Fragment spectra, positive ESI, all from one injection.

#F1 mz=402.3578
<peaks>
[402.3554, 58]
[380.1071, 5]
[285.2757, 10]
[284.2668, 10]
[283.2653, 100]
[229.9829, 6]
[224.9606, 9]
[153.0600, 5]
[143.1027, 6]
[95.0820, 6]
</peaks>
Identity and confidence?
Ion formula C23H48NO4+; adduct and structure open. A better scan would help confirm this. Retention 285 s.

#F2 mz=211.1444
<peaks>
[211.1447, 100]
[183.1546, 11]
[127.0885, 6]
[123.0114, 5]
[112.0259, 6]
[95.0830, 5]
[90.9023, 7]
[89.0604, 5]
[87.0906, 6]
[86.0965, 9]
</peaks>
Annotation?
C11H19N2O2+; most likely C11H18N2O2 as [M+H]+. No structure assigned. Retention 287 s.

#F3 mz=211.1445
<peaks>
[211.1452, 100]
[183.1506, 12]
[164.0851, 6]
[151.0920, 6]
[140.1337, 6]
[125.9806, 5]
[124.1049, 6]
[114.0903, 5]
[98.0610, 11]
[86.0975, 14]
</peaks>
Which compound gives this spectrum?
[M+H]+ of C11H18N2O2; probably Cyclo(proline-leucine), CC(C)CC1NC(=O)C2CCCN2C1=O or a near isomer. Retention 290 s.

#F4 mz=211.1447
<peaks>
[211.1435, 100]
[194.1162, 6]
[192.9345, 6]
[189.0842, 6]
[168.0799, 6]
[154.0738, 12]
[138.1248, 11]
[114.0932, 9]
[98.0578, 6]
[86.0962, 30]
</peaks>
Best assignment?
[M+H]+ of C11H18N2O2; a weak lead is Cyclo(proline-leucine), CC(C)CC1NC(=O)C2CCCN2C1=O or something close to it. Retention 292 s.

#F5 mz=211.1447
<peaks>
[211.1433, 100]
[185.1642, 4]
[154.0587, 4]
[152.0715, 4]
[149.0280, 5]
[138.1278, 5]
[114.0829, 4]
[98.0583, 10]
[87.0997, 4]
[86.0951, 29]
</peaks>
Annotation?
C11H19N2O2+; most likely C11H18N2O2 as [M+H]+. No structure assigned. Retention 292 s.

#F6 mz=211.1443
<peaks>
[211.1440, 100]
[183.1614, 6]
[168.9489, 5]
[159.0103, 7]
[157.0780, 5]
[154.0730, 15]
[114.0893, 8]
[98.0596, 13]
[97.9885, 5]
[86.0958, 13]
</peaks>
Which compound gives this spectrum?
C11H19N2O2+; most likely C11H18N2O2 as [M+H]+. No structure assigned. Retention 293 s.

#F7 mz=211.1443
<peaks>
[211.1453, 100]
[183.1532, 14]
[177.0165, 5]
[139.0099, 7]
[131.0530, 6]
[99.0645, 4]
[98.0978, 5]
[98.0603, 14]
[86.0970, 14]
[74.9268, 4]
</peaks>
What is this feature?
Ion formula C11H19N2O2+; adduct and structure open. Retention 293 s.

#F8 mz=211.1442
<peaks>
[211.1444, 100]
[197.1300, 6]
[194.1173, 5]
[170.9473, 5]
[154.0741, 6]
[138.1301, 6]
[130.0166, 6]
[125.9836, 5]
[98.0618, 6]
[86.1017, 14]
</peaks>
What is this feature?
Ion formula C11H19N2O2+; adduct and structure open. Retention 295 s.

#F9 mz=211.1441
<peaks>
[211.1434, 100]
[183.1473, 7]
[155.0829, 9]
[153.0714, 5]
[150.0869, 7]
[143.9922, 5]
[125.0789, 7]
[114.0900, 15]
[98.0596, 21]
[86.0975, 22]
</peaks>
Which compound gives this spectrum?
[M+H]+ of C11H18N2O2; a weak lead is Cyclo(proline-leucine), CC(C)CC1NC(=O)C2CCCN2C1=O or something close to it. Likely class: Carboxylic acids and derivatives. Retention 296 s.
Possible structures for C11H18N2O2 [M+H]+ (probability): Cyclo(proline-leucine), CC(C)CC1NC(=O)C2CCCN2C1=O (61%); CCCCC1NC(=O)C2CCCN2C1=O (9%); other (30%)
Peak formulas, by exact mass: 86.0975: C5H12N+; 98.0596: C5H8NO+; 114.0900: C6H12NO+ loss of C5H7NO; 211.1434: C11H19N2O2+ (precursor)

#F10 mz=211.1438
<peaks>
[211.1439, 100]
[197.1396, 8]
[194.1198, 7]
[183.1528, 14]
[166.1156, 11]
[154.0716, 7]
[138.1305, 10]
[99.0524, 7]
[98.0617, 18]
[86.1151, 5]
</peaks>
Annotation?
Ion formula C11H19N2O2+; adduct and structure open. Retention 298 s.

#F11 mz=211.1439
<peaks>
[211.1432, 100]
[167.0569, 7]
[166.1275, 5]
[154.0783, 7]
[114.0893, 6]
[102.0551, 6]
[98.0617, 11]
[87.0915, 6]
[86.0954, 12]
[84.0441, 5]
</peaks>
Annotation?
C11H19N2O2+; most likely C11H18N2O2 as [M+H]+. No structure assigned. Retention 298 s.

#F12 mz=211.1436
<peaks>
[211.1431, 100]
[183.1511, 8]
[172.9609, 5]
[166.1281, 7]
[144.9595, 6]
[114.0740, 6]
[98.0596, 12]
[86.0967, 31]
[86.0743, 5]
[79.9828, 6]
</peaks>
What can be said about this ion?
C11H19N2O2+; most likely C11H18N2O2 as [M+H]+. No structure assigned. Retention 299 s.

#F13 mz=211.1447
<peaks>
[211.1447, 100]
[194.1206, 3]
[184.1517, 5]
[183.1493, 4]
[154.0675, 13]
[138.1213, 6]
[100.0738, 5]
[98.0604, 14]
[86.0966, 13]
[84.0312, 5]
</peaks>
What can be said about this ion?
Best ion formula, uncertain: C11H19N2O2+. Likely class: Carboxylic acids and derivatives. Retention 300 s.
Peak formulas, by exact mass: 86.0966: C5H12N+; 98.0604: C5H8NO+; 183.1493: C10H19N2O+ loss of CO; 211.1447: C11H19N2O2+ (precursor)

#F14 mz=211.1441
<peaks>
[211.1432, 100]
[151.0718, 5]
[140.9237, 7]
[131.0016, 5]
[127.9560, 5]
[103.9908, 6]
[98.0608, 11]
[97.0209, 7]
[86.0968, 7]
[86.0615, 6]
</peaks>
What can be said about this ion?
C11H19N2O2+; most likely C11H18N2O2 as [M+H]+. No structure assigned. Retention 301 s.

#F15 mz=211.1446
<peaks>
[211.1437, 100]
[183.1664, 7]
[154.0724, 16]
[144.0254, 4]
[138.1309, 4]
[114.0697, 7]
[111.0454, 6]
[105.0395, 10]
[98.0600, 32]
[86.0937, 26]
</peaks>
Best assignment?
C11H19N2O2+; most likely C11H18N2O2 as [M+H]+. No structure assigned. Retention 305 s.

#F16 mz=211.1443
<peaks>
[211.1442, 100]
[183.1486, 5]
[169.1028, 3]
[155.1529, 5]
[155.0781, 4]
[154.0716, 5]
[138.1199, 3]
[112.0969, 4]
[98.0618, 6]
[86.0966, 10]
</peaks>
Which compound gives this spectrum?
[M+H]+ of C11H18N2O2; a weak lead is Cyclo(proline-leucine), CC(C)CC1NC(=O)C2CCCN2C1=O or something close to it. Retention 306 s.

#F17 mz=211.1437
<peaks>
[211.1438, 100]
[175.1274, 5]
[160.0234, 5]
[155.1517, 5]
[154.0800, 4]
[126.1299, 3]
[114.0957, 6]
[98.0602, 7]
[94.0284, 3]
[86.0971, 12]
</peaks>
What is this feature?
C11H19N2O2+; most likely C11H18N2O2 as [M+H]+. No structure assigned. Retention 306 s.

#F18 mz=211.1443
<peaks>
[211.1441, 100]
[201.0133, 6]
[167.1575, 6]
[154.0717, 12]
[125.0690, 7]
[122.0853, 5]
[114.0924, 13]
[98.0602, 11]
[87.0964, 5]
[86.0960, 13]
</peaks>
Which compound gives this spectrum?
[M+H]+ of C11H18N2O2; a weak lead is Cyclo(proline-leucine), CC(C)CC1NC(=O)C2CCCN2C1=O or something close to it. Retention 308 s.

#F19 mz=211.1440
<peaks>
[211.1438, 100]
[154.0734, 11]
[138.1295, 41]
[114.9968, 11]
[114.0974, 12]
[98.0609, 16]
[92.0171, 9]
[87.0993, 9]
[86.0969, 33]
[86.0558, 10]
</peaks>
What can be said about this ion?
C11H19N2O2+; most likely C11H18N2O2 as [M+H]+. No structure assigned. Retention 308 s.

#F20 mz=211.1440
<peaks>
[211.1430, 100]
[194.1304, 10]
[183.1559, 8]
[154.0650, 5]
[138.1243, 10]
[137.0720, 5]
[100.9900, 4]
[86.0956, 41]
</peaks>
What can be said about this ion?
C11H19N2O2+; most likely C11H18N2O2 as [M+H]+. No structure assigned. Retention 311 s.

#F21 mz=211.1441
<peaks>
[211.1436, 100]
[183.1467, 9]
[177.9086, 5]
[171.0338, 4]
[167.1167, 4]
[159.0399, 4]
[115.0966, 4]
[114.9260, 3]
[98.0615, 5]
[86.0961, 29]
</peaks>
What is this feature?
Ion formula C11H19N2O2+; adduct and structure open. Retention 315 s.

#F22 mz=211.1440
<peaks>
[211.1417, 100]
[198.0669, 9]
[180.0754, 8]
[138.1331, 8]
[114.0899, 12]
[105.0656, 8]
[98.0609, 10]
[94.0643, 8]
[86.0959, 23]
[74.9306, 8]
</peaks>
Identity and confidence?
Ranked ion formulas (unconfirmed): C11H19N2O2+ (score 0.33, explains 45%). By mass alone: 98.0609 C5H8NO+, 86.0959 C5H12N+. Retention 318 s.

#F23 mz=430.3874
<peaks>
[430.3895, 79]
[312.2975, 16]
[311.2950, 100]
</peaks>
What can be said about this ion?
[M]+ of C25H52NO4; a weak lead is bis(2-hydroxyethyl)-methyl-(2-octadecanoyloxyethyl)azanium, CCCCCCCCCCCCCCCCCC(=O)OCC[N+](C)(CCO)CCO or something close to it. Retention 319 s.
Possible structures (probability): bis(2-hydroxyethyl)-methyl-(2-octadecanoyloxyethyl)azanium, CCCCCCCCCCCCCCCCCC(=O)OCC[N+](C)(CCO)CCO as [M]+ (61%); 2-(2-prop-2-enoxyethoxy)ethyl octadecanoate, C=CCOCCOCCOC(=O)CCCCCCCCCCCCCCCCC as [M+NH4]+ (4%); 2-[2-[2-(methylamino)ethoxy]ethoxy]ethyl octadecanoate, CCCCCCCCCCCCCCCCCC(=O)OCCOCCOCCNC as [M+H]+ (3%); other (32%)
Peak formulas, by exact mass: 311.2950: C20H39O2+; 430.3895: C25H52NO4+ (precursor)

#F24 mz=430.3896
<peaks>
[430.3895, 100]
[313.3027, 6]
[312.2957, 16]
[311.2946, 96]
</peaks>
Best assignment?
[M]+ of C25H52NO4; a weak lead is bis(2-hydroxyethyl)-methyl-(2-octadecanoyloxyethyl)azanium, CCCCCCCCCCCCCCCCCC(=O)OCC[N+](C)(CCO)CCO or something close to it. Retention 320 s.
Possible structures (probability): bis(2-hydroxyethyl)-methyl-(2-octadecanoyloxyethyl)azanium, CCCCCCCCCCCCCCCCCC(=O)OCC[N+](C)(CCO)CCO as [M]+ (61%); 2-(2-prop-2-enoxyethoxy)ethyl octadecanoate, C=CCOCCOCCOC(=O)CCCCCCCCCCCCCCCCC as [M+NH4]+ (4%); 2-[2-[2-(methylamino)ethoxy]ethoxy]ethyl octadecanoate, CCCCCCCCCCCCCCCCCC(=O)OCCOCCOCCNC as [M+H]+ (3%); other (32%)
Peak formulas, by exact mass: 311.2946: C20H39O2+; 430.3895: C25H52NO4+ (precursor)

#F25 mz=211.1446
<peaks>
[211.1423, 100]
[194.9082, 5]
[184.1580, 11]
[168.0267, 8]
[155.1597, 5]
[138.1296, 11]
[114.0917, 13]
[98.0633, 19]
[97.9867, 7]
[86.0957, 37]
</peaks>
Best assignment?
[M+H]+ of C11H18N2O2; a weak lead is Cyclo(proline-leucine), CC(C)CC1NC(=O)C2CCCN2C1=O or something close to it. Retention 321 s.

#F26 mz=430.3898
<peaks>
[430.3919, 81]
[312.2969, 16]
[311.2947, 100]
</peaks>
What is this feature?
Ion formula C25H52NO4+; adduct and structure open. A better scan would help confirm this. Retention 321 s.
Possible structures for C25H52NO4 [M]+ (probability): bis(2-hydroxyethyl)-methyl-(2-octadecanoyloxyethyl)azanium, CCCCCCCCCCCCCCCCCC(=O)OCC[N+](C)(CCO)CCO (35%); other (65%)
Peak formulas, by exact mass: 311.2947: C20H39O2+; 430.3919: C25H52NO4+ (precursor)

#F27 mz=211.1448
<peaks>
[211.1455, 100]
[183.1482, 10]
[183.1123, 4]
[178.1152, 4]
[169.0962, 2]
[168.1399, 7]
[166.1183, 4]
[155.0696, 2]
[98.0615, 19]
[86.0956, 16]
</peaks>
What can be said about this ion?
Ion formula C11H19N2O2+; adduct and structure open. Retention 322 s.

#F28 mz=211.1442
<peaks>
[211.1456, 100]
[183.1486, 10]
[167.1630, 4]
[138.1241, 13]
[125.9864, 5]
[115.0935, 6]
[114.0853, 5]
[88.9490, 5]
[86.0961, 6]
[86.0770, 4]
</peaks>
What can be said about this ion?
C11H19N2O2+; most likely C11H18N2O2 as [M+H]+. No structure assigned. Retention 323 s.

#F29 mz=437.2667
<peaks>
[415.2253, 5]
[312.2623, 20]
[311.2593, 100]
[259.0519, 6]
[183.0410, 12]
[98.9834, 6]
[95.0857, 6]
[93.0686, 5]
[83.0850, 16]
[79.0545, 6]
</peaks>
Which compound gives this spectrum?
Tentatively the lipid LPA 18:1 (C21H41O7P, [M+H]+). Retention 325 s.
Peak formulas, by exact mass: 79.0545: C6H7+; 83.0850: C6H11+; 93.0686: C7H9+; 95.0857: C7H11+; 98.9834: H4O4P+; 183.0410: C5H12O5P+; 311.2593: C19H35O3+

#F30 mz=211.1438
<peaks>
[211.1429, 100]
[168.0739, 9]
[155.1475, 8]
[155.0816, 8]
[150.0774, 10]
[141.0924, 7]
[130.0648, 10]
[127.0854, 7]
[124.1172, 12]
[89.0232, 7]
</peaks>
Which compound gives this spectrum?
Best ion formula, uncertain: C11H19N2O2+. Retention 325 s.

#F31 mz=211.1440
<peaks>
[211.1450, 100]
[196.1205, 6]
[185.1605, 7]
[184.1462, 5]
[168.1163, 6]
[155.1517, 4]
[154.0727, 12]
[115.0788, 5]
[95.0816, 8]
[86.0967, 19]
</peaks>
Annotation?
C11H19N2O2+; most likely C11H18N2O2 as [M+H]+. No structure assigned. Retention 326 s.

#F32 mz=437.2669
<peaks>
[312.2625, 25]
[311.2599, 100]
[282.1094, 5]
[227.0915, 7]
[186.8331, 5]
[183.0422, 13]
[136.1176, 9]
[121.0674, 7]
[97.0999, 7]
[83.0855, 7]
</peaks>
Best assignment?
Best ion formula, uncertain: C21H42O7P+. A better scan would help confirm this. Retention 326 s.
Peak formulas, by exact mass: 83.0855: C6H11+; 97.0999: C7H13+; 183.0422: C5H12O5P+; 311.2599: C19H35O3+

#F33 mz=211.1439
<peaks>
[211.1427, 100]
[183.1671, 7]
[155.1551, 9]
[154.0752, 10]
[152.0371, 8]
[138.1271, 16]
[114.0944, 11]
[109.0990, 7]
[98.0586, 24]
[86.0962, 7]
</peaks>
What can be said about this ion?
Ion formula C11H19N2O2+; adduct and structure open. Retention 326 s.

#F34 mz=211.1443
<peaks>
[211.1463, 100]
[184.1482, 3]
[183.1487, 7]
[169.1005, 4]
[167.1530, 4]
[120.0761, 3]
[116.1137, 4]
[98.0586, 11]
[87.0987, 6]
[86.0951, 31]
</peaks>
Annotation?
Neutral losses: CO to 183.1487. By mass alone: 86.0951 C5H12N+. Retention 327 s.

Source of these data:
Study organism: Homo sapiens
MS platform: maXis
Preparation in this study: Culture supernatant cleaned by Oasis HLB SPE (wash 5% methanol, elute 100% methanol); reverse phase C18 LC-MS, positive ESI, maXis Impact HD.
Extract: SPE, 100% methanol elution
Material: culture supernatant
Strain: Achromobacter xylosoxidans C54
Setting: aerobic
Method: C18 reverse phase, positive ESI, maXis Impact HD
Medium: reinforced clostridial medium
Title: HMP cultures full set
MassIVE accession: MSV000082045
